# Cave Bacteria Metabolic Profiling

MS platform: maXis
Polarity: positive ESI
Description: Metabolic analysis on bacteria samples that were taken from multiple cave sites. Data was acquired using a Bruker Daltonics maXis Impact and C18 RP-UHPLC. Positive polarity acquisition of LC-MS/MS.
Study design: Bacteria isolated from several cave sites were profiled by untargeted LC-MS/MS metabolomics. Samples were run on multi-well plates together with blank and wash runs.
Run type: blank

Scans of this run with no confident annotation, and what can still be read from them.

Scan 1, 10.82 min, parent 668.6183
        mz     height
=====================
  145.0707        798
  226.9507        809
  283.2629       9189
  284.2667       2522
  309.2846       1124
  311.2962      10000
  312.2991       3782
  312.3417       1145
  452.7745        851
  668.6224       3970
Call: Ion formula probably C41H82NO5+. (p = 0.77).
Annotated peaks: 283.2629: C18H35O2+ | 311.2962: C20H39O2+ | 668.6224: C41H82NO5+ (precursor)

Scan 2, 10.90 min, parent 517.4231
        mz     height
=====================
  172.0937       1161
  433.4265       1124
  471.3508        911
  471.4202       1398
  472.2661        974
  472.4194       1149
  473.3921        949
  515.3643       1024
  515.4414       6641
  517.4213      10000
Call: Precursor loses CH2O2 to 471.4202. Formula: undetermined. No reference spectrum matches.

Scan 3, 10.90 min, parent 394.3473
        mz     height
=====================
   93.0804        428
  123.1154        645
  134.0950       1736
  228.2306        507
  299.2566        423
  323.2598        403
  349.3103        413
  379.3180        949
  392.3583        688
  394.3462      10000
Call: Ion formula probably C28H44N+. This scan alone may not settle the call.

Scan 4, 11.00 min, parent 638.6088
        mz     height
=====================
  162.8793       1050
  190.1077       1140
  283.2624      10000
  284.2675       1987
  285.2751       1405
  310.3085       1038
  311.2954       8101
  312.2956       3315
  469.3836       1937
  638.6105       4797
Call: Ion formula probably C40H80NO4+. (p = 0.57).
Annotated peaks: 190.1077: C8H16NO4+ | 283.2624: C18H35O2+ | 310.3085: C20H40NO+ | 311.2954: C20H39O2+ | 638.6105: C40H80NO4+ (precursor)

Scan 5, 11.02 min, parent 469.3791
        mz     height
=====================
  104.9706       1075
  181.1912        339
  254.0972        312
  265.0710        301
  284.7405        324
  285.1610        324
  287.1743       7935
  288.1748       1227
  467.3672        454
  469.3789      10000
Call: Likely ditridecyl hydrogen phosphite, CCCCCCCCCCCCCOP(O)OCCCCCCCCCCCCC or a close isomer (C26H55O3P, [M+Na]+). (p = 0.71).
Chance of each structure for C26H55O3P [M+Na]+: ditridecyl hydrogen phosphite, CCCCCCCCCCCCCOP(O)OCCCCCCCCCCCCC (0.71) | something else (0.29)
Annotated peaks: 104.9706: H3NaO3P+ | 285.1610: C13H27NaO3P+ (C13H28 lost) | 287.1743: C13H29NaO3P+ (C13H26 lost) | 469.3789: C26H55NaO3P+ (precursor)

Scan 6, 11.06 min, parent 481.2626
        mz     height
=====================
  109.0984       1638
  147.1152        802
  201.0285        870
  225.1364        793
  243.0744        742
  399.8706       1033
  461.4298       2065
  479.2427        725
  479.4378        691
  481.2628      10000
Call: Formula: undetermined. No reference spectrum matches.

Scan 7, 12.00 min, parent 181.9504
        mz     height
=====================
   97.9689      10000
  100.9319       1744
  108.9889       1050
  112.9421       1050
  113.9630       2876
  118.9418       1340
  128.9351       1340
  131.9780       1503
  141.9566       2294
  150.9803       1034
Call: Likely inorganic or metal-containing ion. (p = 0.80)

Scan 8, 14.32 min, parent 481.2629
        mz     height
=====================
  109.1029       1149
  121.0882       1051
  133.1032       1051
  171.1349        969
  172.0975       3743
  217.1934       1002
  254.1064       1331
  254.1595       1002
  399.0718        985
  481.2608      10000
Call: Small ions: 109.1029 C8H13+. Formula: undetermined. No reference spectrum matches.

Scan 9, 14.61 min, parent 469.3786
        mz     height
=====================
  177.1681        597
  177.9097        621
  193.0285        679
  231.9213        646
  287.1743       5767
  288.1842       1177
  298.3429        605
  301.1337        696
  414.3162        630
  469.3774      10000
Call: Formula: undetermined. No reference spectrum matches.

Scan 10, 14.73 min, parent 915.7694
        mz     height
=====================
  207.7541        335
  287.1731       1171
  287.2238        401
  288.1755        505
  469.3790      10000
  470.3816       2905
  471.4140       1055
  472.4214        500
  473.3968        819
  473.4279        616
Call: Ion formula probably C52H110NaO6P2+. (p = 0.68).
Annotated peaks: 287.1731: C13H29NaO3P+

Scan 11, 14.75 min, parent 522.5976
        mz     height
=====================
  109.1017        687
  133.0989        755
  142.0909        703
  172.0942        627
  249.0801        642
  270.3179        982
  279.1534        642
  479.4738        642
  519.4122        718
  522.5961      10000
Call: Ion formula probably C36H76N+.

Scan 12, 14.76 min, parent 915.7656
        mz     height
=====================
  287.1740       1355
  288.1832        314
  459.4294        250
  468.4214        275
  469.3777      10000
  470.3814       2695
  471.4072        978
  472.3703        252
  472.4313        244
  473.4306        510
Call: Ion formula probably C52H110NaO6P2+. (p = 0.68)

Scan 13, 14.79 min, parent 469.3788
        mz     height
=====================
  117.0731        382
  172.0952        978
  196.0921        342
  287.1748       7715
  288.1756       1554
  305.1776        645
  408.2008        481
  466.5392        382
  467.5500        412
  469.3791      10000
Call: Likely ditridecyl hydrogen phosphite, CCCCCCCCCCCCCOP(O)OCCCCCCCCCCCCC or a close isomer (C26H55O3P, [M+Na]+). (p = 0.71).
Chance of each structure for C26H55O3P [M+Na]+: ditridecyl hydrogen phosphite, CCCCCCCCCCCCCOP(O)OCCCCCCCCCCCCC (0.71) | something else (0.29)
Annotated peaks: 287.1748: C13H29NaO3P+ (C13H26 lost) | 469.3791: C26H55NaO3P+ (precursor)

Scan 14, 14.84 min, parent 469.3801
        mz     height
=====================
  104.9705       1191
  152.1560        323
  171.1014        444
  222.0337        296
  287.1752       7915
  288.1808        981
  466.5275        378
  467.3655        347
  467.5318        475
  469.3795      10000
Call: Ranked ion formulas (unconfirmed): C30H49N2O2+ 0.13. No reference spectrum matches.

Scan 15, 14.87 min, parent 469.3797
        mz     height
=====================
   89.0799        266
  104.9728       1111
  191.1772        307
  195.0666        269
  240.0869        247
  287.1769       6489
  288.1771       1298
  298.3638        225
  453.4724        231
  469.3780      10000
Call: Ranked ion formulas (unconfirmed): C30H49N2O2+ 0.10. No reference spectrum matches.

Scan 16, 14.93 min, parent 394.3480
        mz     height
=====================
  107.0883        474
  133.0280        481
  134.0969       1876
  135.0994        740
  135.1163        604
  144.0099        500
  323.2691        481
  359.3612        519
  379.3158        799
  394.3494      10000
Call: [M+H]+ of C28H43N; a weak lead is DODPA, CC(C)(C)CC(C)(C)c1ccc(Nc2ccc(C(C)(C)CC(C)(C)C)cc2)cc1 or something close to it.

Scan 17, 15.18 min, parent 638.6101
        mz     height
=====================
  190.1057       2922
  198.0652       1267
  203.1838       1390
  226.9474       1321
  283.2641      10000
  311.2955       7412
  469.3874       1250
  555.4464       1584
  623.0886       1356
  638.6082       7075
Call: Ranked ion formulas (unconfirmed): C40H80NO4+ 0.29. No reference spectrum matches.

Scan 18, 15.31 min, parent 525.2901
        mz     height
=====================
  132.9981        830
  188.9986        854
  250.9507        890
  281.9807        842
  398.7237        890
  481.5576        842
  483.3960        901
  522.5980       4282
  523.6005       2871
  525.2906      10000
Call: Formula: undetermined. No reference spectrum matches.

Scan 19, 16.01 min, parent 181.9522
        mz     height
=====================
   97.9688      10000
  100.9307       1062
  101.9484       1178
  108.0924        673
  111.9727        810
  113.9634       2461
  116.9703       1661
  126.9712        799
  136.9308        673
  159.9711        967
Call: Likely inorganic or metal-containing ion. This scan alone may not settle the call. (p = 0.77)

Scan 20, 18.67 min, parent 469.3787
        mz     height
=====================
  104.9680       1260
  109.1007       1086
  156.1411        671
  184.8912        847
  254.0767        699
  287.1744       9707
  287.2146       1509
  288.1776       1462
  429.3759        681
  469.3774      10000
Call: [M+Na]+ of C26H55O3P; a weak lead is ditridecyl hydrogen phosphite, CCCCCCCCCCCCCOP(O)OCCCCCCCCCCCCC or something close to it. (p = 0.69).
Chance of each structure for C26H55O3P [M+Na]+: ditridecyl hydrogen phosphite, CCCCCCCCCCCCCOP(O)OCCCCCCCCCCCCC (0.69) | something else (0.31)
Annotated peaks: 287.1744: C13H29NaO3P+ (C13H26 lost) | 469.3774: C26H55NaO3P+ (precursor)

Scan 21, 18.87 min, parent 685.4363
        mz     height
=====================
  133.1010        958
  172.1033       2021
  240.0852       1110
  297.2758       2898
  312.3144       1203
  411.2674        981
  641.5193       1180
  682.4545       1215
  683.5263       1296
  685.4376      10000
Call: Ion formula probably C42H63NaO4P+. This ion alone may not settle the call.

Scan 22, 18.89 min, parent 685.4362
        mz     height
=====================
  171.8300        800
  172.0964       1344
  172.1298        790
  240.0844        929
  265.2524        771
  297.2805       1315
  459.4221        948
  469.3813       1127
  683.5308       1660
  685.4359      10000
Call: Ion formula probably C42H63NaO4P+. This ion alone may not settle the call.

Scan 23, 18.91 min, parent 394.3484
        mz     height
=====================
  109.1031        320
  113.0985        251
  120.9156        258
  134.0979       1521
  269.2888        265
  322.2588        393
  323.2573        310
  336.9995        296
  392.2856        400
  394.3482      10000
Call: Ion formula probably C28H44N+. This scan alone may not settle the call.

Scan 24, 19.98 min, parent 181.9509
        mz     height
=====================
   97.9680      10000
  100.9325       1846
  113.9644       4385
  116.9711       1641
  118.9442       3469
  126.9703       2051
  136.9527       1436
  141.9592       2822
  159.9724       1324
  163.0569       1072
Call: Likely inorganic or metal-containing ion. This scan alone may not settle the call. (p = 0.78)
